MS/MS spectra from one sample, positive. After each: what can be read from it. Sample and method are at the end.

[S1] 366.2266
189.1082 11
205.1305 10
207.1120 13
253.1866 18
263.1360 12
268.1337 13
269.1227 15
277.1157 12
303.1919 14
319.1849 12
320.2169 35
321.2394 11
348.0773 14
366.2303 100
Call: Tentative composition C20H32NO5+. Eluted at 283 s.

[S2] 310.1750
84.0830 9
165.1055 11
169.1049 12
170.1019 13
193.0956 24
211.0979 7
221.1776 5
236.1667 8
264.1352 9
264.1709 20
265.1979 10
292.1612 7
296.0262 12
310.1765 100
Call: Tentative composition C15H24N3O4+. This ion alone may not settle the call. Eluted at 262 s.

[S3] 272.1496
109.0979 13
130.0875 14 C6H12NO2+
138.0561 14 C7H8NO2+
166.1216 10 C10H16NO+
172.0735 10
176.1053 27 C11H14NO+ loss of C2H8O4
181.1239 12 C11H17O2+ loss of C2H5NO3
194.1196 21
211.1392 13
212.1299 16 C11H18NO3+ loss of C2H4O2
213.1358 17
226.1463 94
240.1220 100 C12H18NO4+ loss of CH4O
272.1465 52 C13H22NO5+ precursor
Call: Tentative composition C13H22NO5+. Eluted at 264 s.

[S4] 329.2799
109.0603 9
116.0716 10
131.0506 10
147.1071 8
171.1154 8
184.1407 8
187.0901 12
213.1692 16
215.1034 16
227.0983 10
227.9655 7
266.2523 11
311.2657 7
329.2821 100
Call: Tentative composition C18H37N2O3+. A better scan would help confirm this. Eluted at 269 s.

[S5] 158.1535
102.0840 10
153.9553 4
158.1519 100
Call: Composition C9H20NO+; not identified further. A better scan would help confirm this. Eluted at 265 s.

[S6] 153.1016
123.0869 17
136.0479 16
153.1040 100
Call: Composition C8H13N2O+; not identified further. A better scan would help confirm this. Eluted at 262 s.

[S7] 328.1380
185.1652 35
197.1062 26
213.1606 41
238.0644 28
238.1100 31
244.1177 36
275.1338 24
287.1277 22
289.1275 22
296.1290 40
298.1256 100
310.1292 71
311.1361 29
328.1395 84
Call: Losses from the precursor: H2O to 310.1292, CH2O to 298.1256. Formula: undetermined. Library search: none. Eluted at 276 s.

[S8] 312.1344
156.0697 6
167.0611 27 C11H7N2+
168.0656 9
185.0718 21 C11H9N2O+
186.0758 22
195.0584 15
203.1822 6
213.0651 7 C12H9N2O2+ loss of C5H9NO
255.1544 6
266.0765 8
266.1282 66 C16H16N3O+ loss of CH2O2
267.1304 13
277.2131 14
312.1351 100 C17H18N3O3+ precursor
Call: Tentative composition C17H18N3O3+. Eluted at 296 s.

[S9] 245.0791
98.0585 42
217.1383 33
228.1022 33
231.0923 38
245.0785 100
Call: Tentative composition C12H14NaO4+. This ion alone may not settle the call. Eluted at 281 s.

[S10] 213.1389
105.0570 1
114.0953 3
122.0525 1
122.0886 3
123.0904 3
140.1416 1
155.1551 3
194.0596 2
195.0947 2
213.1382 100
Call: Tentative composition C14H17N2+. A better scan would help confirm this. Eluted at 281 s.

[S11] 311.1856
191.1083 8 C12H15O2+
209.1181 40 C12H17O3+
210.1192 19
237.0715 8
237.1127 100 C13H17O4+ loss of C4H10O
238.1156 13
255.1275 45
276.1915 6
292.1557 7
293.1739 43 C17H25O4+ loss of H2O
309.1098 6
309.1344 7
309.2030 6
311.1876 68 C17H27O5+ precursor
Call: C17H27O5+; most likely C17H26O5 as [M+H]+. No structure assigned. A better scan would help confirm this. Eluted at 292 s.

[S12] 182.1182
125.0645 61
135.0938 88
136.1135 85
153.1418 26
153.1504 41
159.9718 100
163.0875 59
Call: Tentative composition C10H16NO2+. A better scan would help confirm this. Eluted at 260 s.

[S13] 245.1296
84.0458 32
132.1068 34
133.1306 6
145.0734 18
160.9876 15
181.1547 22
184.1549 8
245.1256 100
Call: Tentative composition C14H17N2O2+. A better scan would help confirm this. Eluted at 275 s.

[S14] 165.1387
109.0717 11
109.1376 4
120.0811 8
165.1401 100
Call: Tentative composition C10H17N2+. Eluted at 267 s.

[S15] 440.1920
116.0733 25
128.1082 12 C7H14NO+
183.1537 13
185.0689 26
186.0727 12
195.0469 15
211.1463 26
213.0612 18 C7H9N4O4+
280.1445 82 C17H18N3O+
281.1517 20
308.1402 100 C18H18N3O2+
309.1454 22
348.1646 11 C16H22N5O4+ loss of C6H4O
440.1904 19 C22H26N5O5+ precursor
Call: C22H26N5O5+; most likely C22H25N5O5 as [M+H]+. No structure assigned. A better scan would help confirm this. Eluted at 267 s.
Ranked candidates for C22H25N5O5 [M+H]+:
  CC(C)CC(NC(=O)c1cc2c(cn1)[nH]c1ccccc12)C(=O)NC(CC(N)=O)C(=O)O (in silico): 0.13
  other: 0.87

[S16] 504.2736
86.0873 4
116.0702 4 C5H10NO2+
212.1582 5
219.1332 6 C9H19N2O4+
229.1548 100 C11H21N2O3+
230.1081 8
230.1550 11 C15H20NO+
255.1299 4
277.1565 6
373.1732 14 C20H25N2O5+
374.1788 6
374.2129 4
486.2322 4
504.2683 14 C26H38N3O7+ precursor
Call: Tentative composition C26H38N3O7+. A better scan would help confirm this. Eluted at 260 s.
Ranked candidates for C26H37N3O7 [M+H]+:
  CCC(C)C(NC(=O)C1CCCN1C(=O)C(NC(=O)c1ccccc1OC(C)=O)C(C)CC)C(=O)O: 0.12
  other: 0.88

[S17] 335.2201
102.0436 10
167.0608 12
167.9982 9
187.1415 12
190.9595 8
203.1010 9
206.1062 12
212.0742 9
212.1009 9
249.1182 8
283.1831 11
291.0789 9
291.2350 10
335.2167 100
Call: Tentative composition C19H29N2O3+. What was isolated is the M+2 isotope of that ion. Eluted at 296 s.

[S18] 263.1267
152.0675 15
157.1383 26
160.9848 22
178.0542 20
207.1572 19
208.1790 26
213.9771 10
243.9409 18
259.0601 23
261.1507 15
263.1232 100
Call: Composition C13H20NaO4+; not identified further. This ion alone may not settle the call. Much of the strong signal is not assigned to this ion. Eluted at 298 s.

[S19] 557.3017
118.0894 18
132.0949 18
187.1034 23
234.1191 17
244.1235 24
263.1407 74
267.1373 21 C18H19O2+
295.1696 33 C20H23O2+
314.1817 21
327.2137 17
333.1731 21
360.1918 100
361.1978 34
406.1160 20
Call: Tentative composition C29H41N4O7+. A better scan would help confirm this. Eluted at 274 s.

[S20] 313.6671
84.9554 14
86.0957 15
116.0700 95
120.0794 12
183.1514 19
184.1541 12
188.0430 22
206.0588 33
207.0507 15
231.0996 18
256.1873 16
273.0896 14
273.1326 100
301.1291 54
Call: Small ions: 86.0957 C5H12N+. Possible markers: 86.0957 (leucine or isoleucine immonium). Formula: undetermined. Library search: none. Eluted at 265 s.

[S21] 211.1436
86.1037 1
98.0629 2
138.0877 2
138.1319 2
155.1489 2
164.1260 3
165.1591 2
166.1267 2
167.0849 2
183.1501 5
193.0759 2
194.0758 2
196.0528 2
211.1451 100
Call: Tentative composition C11H19N2O2+. Eluted at 264 s.

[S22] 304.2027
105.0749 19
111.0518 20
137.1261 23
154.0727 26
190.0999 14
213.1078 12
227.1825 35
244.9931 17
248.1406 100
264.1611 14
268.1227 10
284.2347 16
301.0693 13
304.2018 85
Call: Tentative composition C17H26N3O2+. A better scan would help confirm this. Eluted at 282 s.

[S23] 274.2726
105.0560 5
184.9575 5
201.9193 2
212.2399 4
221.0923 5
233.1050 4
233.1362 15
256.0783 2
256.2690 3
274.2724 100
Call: Tentative composition C16H36NO2+. A better scan would help confirm this. Eluted at 283 s.

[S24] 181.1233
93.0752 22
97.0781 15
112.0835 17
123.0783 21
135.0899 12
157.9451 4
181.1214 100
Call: Tentative composition C11H17O2+. A better scan would help confirm this. Eluted at 298 s.

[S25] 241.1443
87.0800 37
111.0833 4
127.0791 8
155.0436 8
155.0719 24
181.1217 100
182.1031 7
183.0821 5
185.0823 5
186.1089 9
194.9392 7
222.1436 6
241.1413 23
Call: Losses from the precursor: C2H4O2 to 181.1217. Formula candidates: C13H21O4+ (52% of fragment height). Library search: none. Eluted at 297 s.

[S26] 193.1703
82.0520 2
83.0721 6
96.0722 3
137.1143 4
138.1283 15 C9H16N+ loss of C3H5N
147.0869 4
181.9338 4
193.1698 100 C12H21N2+ precursor
Call: Tentative composition C12H21N2+. A better scan would help confirm this. Eluted at 282 s.

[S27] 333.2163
85.0608 9
109.1035 9
174.1267 53 C12H16N+
188.1425 17 C13H18N+
196.0834 14
219.1431 10
220.0886 7
220.1351 100 C13H18NO2+
221.1478 7
234.1463 35 C14H20NO2+ loss of C5H9NO
275.2071 11
313.0468 6
315.2079 8 C19H27N2O2+ loss of H2O
316.1487 8
Call: C19H29N2O3+; most likely C19H28N2O3 as [M+H]+. No structure assigned. Eluted at 294 s.

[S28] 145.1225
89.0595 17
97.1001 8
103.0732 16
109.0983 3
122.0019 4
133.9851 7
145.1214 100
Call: Composition C8H17O2+; not identified further. A better scan would help confirm this. Eluted at 276 s.

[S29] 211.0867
114.0890 1
134.0709 1
167.0649 1
169.0760 5 C11H9N2+ loss of C2H2O
170.0682 1
183.1472 1
185.0727 1 C11H9N2O+ loss of C2H2
193.0768 9 C13H9N2+ loss of H2O
194.0756 2
211.0860 100 C13H11N2O+ precursor
Call: [M+H]+ of C13H10N2O; best candidate, uncertain: 1-acetyl beta carboline, CC(=O)c1nccc2c1[nH]c1ccccc12. Eluted at 258 s.
Ranked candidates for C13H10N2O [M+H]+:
  1-acetyl beta carboline, CC(=O)c1nccc2c1[nH]c1ccccc12: 0.56
  other: 0.44

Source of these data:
Organism or sample type: Staphylococcus pasteuri
Acquired on: maXis
Preparation in this study: Cultures in Tryptic Soy Broth, freeze-thawed to lyse cells, supernatant cleaned with Phree phospholipid removal plate using methanol, dried, resuspended in methanol with internal standard; LC-MS/MS on maXis qTOF.
Medium: Tryptic Soy Broth
Material: bacterial culture supernatant extract
Setting: healthy human skin isolate
Extract: methanol
Project: Staphylococcus healthy skin isolates
Repository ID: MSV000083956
